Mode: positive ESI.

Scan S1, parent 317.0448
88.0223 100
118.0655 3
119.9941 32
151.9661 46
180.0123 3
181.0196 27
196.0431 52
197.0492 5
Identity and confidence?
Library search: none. Ranked ion formulas (unconfirmed): C11H13N2O7S+, score 0.25. Retention 15.8 min.

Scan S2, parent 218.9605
98.0192 3
116.9831 4
130.9989 5 C5H7S2+ (loss of C2O2S)
134.9392 3
143.0166 5 C6H7O2S+ (loss of CS2)
156.9782 3
158.9936 100 C6H7OS2+ (loss of COS)
159.9967 4
174.9884 4 C6H7O2S2+ (loss of CS)
176.9500 16 C5H5OS3+ (loss of C2H2O)
200.9501 17 C7H5OS3+ (loss of H2O)
218.9608 25 C7H7O2S3+ precursor
What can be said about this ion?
Ion formula probably C7H7O2S3+. Retention 15.8 min.
Structure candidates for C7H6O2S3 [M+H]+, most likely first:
- CC(=O)c1sc(=S)sc1C(C)=O (in silico) (12%)
- not listed (88%)

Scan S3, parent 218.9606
98.0192 3
116.9832 4
130.9987 4 C5H7S2+ (loss of C2O2S)
134.9394 3
143.0164 5 C6H7O2S+ (loss of CS2)
156.9780 4 C6H5OS2+ (loss of CH2OS)
158.9936 100 C6H7OS2+ (loss of COS)
159.9966 3
174.9887 4 C6H7O2S2+ (loss of CS)
176.9500 11 C5H5OS3+ (loss of C2H2O)
200.9501 16 C7H5OS3+ (loss of H2O)
218.9607 27 C7H7O2S3+ precursor
Best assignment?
Ion formula probably C7H7O2S3+. Retention 15.8 min.
Structure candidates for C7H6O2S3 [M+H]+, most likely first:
- CC(=O)c1sc(=S)sc1C(C)=O (in silico) (12%)
- not listed (88%)

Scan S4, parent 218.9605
116.9832 3
130.9988 4 C5H7S2+ (loss of C2O2S)
134.9396 3
143.0164 5 C6H7O2S+ (loss of CS2)
156.9780 3
158.9936 100 C6H7OS2+ (loss of COS)
159.9967 3
174.9886 4
176.9500 13 C5H5OS3+ (loss of C2H2O)
200.9501 16 C7H5OS3+ (loss of H2O)
218.9607 28 C7H7O2S3+ precursor
What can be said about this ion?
Ion formula probably C7H7O2S3+. Retention 15.8 min.
Structure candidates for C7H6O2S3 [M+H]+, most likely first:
- CC(=O)c1sc(=S)sc1C(C)=O (in silico) (12%)
- not listed (88%)

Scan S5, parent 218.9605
98.0194 3
116.9832 4
130.9987 5 C5H7S2+ (loss of C2O2S)
134.9392 3
143.0165 6 C6H7O2S+ (loss of CS2)
156.9781 4
158.9936 100 C6H7OS2+ (loss of COS)
159.9968 3
174.9884 5 C6H7O2S2+ (loss of CS)
176.9500 11 C5H5OS3+ (loss of C2H2O)
200.9501 18 C7H5OS3+ (loss of H2O)
218.9606 28 C7H7O2S3+ precursor
Identity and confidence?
Ion formula probably C7H7O2S3+. Retention 15.8 min.
Structure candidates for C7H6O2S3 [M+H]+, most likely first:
- CC(=O)c1sc(=S)sc1C(C)=O (in silico) (12%)
- not listed (88%)

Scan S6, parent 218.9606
98.0190 3
116.0534 2
116.9831 3
130.9987 3
143.0166 5 C6H7O2S+ (loss of CS2)
156.9777 4
158.9936 100 C6H7OS2+ (loss of COS)
159.9970 4
174.9886 3
176.9499 8 C5H5OS3+ (loss of C2H2O)
200.9499 15 C7H5OS3+ (loss of H2O)
218.9608 27 C7H7O2S3+ precursor
Identity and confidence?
Ion formula probably C7H7O2S3+. Retention 15.8 min.
Structure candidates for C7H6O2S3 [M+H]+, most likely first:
- CC(=O)c1sc(=S)sc1C(C)=O (in silico) (12%)
- not listed (88%)

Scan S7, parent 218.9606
98.0192 3
116.9832 3
130.9987 5 C5H7S2+ (loss of C2O2S)
143.0165 5 C6H7O2S+ (loss of CS2)
156.9779 4
158.9935 100 C6H7OS2+ (loss of COS)
159.9969 3
174.9884 5 C6H7O2S2+ (loss of CS)
176.9500 9 C5H5OS3+ (loss of C2H2O)
200.9500 17 C7H5OS3+ (loss of H2O)
218.9606 28 C7H7O2S3+ precursor
Identity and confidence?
Ion formula probably C7H7O2S3+. Retention 15.8 min.
Structure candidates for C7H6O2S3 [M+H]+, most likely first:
- CC(=O)c1sc(=S)sc1C(C)=O (in silico) (12%)
- not listed (88%)

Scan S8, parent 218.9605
98.0191 3
116.9831 4
130.9986 4 C5H7S2+ (loss of C2O2S)
134.9395 4 C3H3S3+ (loss of C4H4O2)
143.0164 5 C6H7O2S+ (loss of CS2)
156.9780 4 C6H5OS2+ (loss of CH2OS)
158.9936 100 C6H7OS2+ (loss of COS)
159.9965 3
174.9885 4
176.9500 19 C5H5OS3+ (loss of C2H2O)
200.9501 16 C7H5OS3+ (loss of H2O)
218.9607 26 C7H7O2S3+ precursor
Best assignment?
Ion formula probably C7H7O2S3+. Retention 15.9 min.
Structure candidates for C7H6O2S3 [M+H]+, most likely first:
- CC(=O)c1sc(=S)sc1C(C)=O (in silico) (12%)
- not listed (88%)

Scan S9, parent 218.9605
98.0192 2
116.9831 3
130.9986 4 C5H7S2+ (loss of C2O2S)
134.9394 3
143.0163 5 C6H7O2S+ (loss of CS2)
156.9780 4
158.9936 100 C6H7OS2+ (loss of COS)
159.9964 3
174.9886 4 C6H7O2S2+ (loss of CS)
176.9500 16 C5H5OS3+ (loss of C2H2O)
200.9500 14 C7H5OS3+ (loss of H2O)
218.9606 28 C7H7O2S3+ precursor
What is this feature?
Ion formula probably C7H7O2S3+. Retention 15.9 min.
Structure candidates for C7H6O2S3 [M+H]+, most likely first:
- CC(=O)c1sc(=S)sc1C(C)=O (in silico) (12%)
- not listed (88%)

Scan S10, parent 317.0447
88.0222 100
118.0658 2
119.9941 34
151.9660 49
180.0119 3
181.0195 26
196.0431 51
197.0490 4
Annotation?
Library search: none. Ranked ion formulas (unconfirmed): C11H13N2O7S+, score 0.08. Retention 15.9 min.

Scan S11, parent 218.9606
98.0192 3
116.9831 4
130.9988 5 C5H7S2+ (loss of C2O2S)
134.9395 2
143.0165 5 C6H7O2S+ (loss of CS2)
156.9780 4 C6H5OS2+ (loss of CH2OS)
158.9936 100 C6H7OS2+ (loss of COS)
159.9969 3
174.9885 4 C6H7O2S2+ (loss of CS)
176.9501 10 C5H5OS3+ (loss of C2H2O)
200.9501 16 C7H5OS3+ (loss of H2O)
218.9607 25 C7H7O2S3+ precursor
Annotation?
Ion formula probably C7H7O2S3+. Retention 15.9 min.
Structure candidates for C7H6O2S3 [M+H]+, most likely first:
- CC(=O)c1sc(=S)sc1C(C)=O (in silico) (12%)
- not listed (88%)

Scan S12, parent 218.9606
98.0192 3
116.9831 3
130.9987 5 C5H7S2+ (loss of C2O2S)
134.9394 3
143.0164 5 C6H7O2S+ (loss of CS2)
156.9780 4 C6H5OS2+ (loss of CH2OS)
158.9935 100 C6H7OS2+ (loss of COS)
159.9966 3
174.9884 4 C6H7O2S2+ (loss of CS)
176.9500 19 C5H5OS3+ (loss of C2H2O)
200.9500 16 C7H5OS3+ (loss of H2O)
218.9606 25 C7H7O2S3+ precursor
Which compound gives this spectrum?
Ion formula probably C7H7O2S3+. Retention 15.9 min.
Structure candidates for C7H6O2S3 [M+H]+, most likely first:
- CC(=O)c1sc(=S)sc1C(C)=O (in silico) (12%)
- not listed (88%)

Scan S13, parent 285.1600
88.0222 6
167.9939 7
168.9969 3
169.9895 2
249.1850 2
255.1128 7
269.1286 6
270.1366 100 C16H18N2O2+•
271.1399 12
285.1599 72 C17H21N2O2+ precursor
What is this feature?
Ion formula probably C17H21N2O2+. The call may need more than this one scan. Retention 15.9 min.

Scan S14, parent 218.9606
98.0190 3
116.9832 4
130.9986 5 C5H7S2+ (loss of C2O2S)
134.9393 4
143.0165 5 C6H7O2S+ (loss of CS2)
156.9780 4 C6H5OS2+ (loss of CH2OS)
158.9936 100 C6H7OS2+ (loss of COS)
159.9968 3
174.9884 4 C6H7O2S2+ (loss of CS)
176.9500 17 C5H5OS3+ (loss of C2H2O)
200.9500 16 C7H5OS3+ (loss of H2O)
218.9606 26 C7H7O2S3+ precursor
Which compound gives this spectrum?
Ion formula probably C7H7O2S3+. Retention 15.9 min.
Structure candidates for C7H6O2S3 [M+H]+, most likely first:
- CC(=O)c1sc(=S)sc1C(C)=O (in silico) (12%)
- not listed (88%)

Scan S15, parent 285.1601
88.0222 5
167.9939 6
168.9972 3
169.9890 2
255.1130 6
269.1286 5
270.1366 100 C16H18N2O2+•
271.1396 12
283.1445 2
285.1599 73 C17H21N2O2+ precursor
Annotation?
Ion C17H21N2O2+, likely [M+H]+ of C17H20N2O2; structure open. Retention 15.9 min.

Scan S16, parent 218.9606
98.0191 3
116.9832 4 C4H5S2+
130.9987 5 C5H7S2+ (loss of C2O2S)
134.9395 3
141.0011 2
143.0163 5 C6H7O2S+ (loss of CS2)
156.9780 3
158.9936 100 C6H7OS2+ (loss of COS)
159.9964 3
174.9886 4
176.9500 14 C5H5OS3+ (loss of C2H2O)
200.9501 18 C7H5OS3+ (loss of H2O)
218.9606 24 C7H7O2S3+ precursor
Best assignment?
Ion formula probably C7H7O2S3+. Retention 15.9 min.
Structure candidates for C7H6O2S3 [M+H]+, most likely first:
- CC(=O)c1sc(=S)sc1C(C)=O (in silico) (12%)
- not listed (88%)

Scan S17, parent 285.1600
88.0223 4
167.9940 6
168.9970 3
169.9897 3
255.1131 6
269.1288 6 C16H17N2O2+ (loss of CH4)
270.1030 3
270.1366 100 C16H18N2O2+•
271.1398 11
283.1435 2
285.1599 71 C17H21N2O2+ precursor
Annotation?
Ion C17H21N2O2+, likely [M+H]+ of C17H20N2O2; structure open. Retention 15.9 min.

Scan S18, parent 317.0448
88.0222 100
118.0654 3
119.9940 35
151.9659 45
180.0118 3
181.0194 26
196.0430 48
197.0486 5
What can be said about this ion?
Ion formula probably C14H14NaO5S+. This ion alone may not settle the call. Some main peaks are unassigned, so the spectrum may be mixed. Retention 15.9 min.

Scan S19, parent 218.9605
98.0191 3
116.9831 4 C4H5S2+
130.9987 5 C5H7S2+ (loss of C2O2S)
134.9394 3
143.0163 5 C6H7O2S+ (loss of CS2)
156.9780 4
158.9935 100 C6H7OS2+ (loss of COS)
159.9968 3
174.9885 4 C6H7O2S2+ (loss of CS)
176.9499 18 C5H5OS3+ (loss of C2H2O)
200.9500 17 C7H5OS3+ (loss of H2O)
218.9606 28 C7H7O2S3+ precursor
Annotation?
Ion formula probably C7H7O2S3+. Retention 15.9 min.
Structure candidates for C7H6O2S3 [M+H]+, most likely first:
- CC(=O)c1sc(=S)sc1C(C)=O (in silico) (12%)
- not listed (88%)

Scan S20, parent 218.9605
98.0191 3
116.9831 4
130.9987 5 C5H7S2+ (loss of C2O2S)
134.9394 4
143.0164 5 C6H7O2S+ (loss of CS2)
156.9783 3
158.9936 100 C6H7OS2+ (loss of COS)
159.9967 3
174.9884 4 C6H7O2S2+ (loss of CS)
176.9500 18 C5H5OS3+ (loss of C2H2O)
200.9501 17 C7H5OS3+ (loss of H2O)
218.9606 28 C7H7O2S3+ precursor
Annotation?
Ion formula probably C7H7O2S3+. Retention 15.9 min.
Structure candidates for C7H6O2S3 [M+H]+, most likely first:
- CC(=O)c1sc(=S)sc1C(C)=O (in silico) (12%)
- not listed (88%)

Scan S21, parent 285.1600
88.0222 5
164.9499 2
167.9939 6
168.9974 4
169.9899 2
188.0704 2
255.1130 7
269.1285 5
270.1029 4
270.1366 100 C16H18N2O2+•
271.1398 11
285.1600 71 C17H21N2O2+ precursor
Identity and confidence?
Ion C17H21N2O2+, likely [M+H]+ of C17H20N2O2; structure open. Retention 16.0 min.

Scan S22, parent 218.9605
98.0191 3
116.9829 4
130.9986 5 C5H7S2+ (loss of C2O2S)
134.9394 5 C3H3S3+ (loss of C4H4O2)
143.0164 5 C6H7O2S+ (loss of CS2)
156.9777 4
158.9936 100 C6H7OS2+ (loss of COS)
159.9966 3
174.9886 4
176.9499 21 C5H5OS3+ (loss of C2H2O)
200.9501 16 C7H5OS3+ (loss of H2O)
218.9606 27 C7H7O2S3+ precursor
Annotation?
Ion formula probably C7H7O2S3+. Retention 16.0 min.
Structure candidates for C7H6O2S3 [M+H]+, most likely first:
- CC(=O)c1sc(=S)sc1C(C)=O (in silico) (12%)
- not listed (88%)

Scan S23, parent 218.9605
98.0190 2
116.9832 4
130.9985 4 C5H7S2+ (loss of C2O2S)
134.9394 4 C3H3S3+ (loss of C4H4O2)
143.0164 5 C6H7O2S+ (loss of CS2)
156.9779 3
158.9935 100 C6H7OS2+ (loss of COS)
159.9970 2
174.9885 4 C6H7O2S2+ (loss of CS)
176.9500 20 C5H5OS3+ (loss of C2H2O)
200.9500 17 C7H5OS3+ (loss of H2O)
218.9606 29 C7H7O2S3+ precursor
Annotation?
Ion formula probably C7H7O2S3+. Retention 16.0 min.
Structure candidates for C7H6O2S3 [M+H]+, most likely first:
- CC(=O)c1sc(=S)sc1C(C)=O (in silico) (12%)
- not listed (88%)

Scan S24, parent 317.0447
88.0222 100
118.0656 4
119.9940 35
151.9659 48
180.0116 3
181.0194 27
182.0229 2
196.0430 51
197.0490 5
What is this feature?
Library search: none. Ranked ion formulas (unconfirmed): C11H13N2O7S+, score 0.35. Retention 16.0 min.

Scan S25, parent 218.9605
98.0191 3
116.9831 4 C4H5S2+
130.9987 5 C5H7S2+ (loss of C2O2S)
141.0005 3
143.0162 5 C6H7O2S+ (loss of CS2)
156.9777 4
158.9935 100 C6H7OS2+ (loss of COS)
159.9965 3
174.9886 4
176.9498 10 C5H5OS3+ (loss of C2H2O)
200.9501 14 C7H5OS3+ (loss of H2O)
218.9606 25 C7H7O2S3+ precursor
What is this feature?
Ion formula probably C7H7O2S3+. Retention 16.0 min.
Structure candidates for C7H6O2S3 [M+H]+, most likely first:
- CC(=O)c1sc(=S)sc1C(C)=O (in silico) (12%)
- not listed (88%)

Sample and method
Source given for the study: environmental samples
Study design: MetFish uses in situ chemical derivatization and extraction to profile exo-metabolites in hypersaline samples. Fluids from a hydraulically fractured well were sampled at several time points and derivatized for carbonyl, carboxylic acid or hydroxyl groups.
Method: hydroxyl derivatization
Title: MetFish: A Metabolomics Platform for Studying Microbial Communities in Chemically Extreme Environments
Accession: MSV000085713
